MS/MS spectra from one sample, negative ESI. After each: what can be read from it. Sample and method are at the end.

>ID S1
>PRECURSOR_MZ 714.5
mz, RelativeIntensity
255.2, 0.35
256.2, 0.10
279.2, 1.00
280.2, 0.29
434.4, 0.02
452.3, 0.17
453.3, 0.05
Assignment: Probably PE 34:2, C39H74NO8P, as [M-H]-. Confidence 0.70.

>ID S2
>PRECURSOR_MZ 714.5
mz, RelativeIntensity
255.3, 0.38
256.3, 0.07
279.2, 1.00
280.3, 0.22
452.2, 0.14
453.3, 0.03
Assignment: A weak lead: PE 34:2, C39H74NO8P, [M-H]-. Confidence 0.55.

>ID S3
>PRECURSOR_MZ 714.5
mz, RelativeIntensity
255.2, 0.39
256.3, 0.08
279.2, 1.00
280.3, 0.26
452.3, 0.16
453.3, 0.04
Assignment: Likely formula C39H74NO8P ([M-H]-, ion C39H73NO8P-). Class: Glycerophospholipids. Confidence 0.81.

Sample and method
MS platform: LTQ-FT
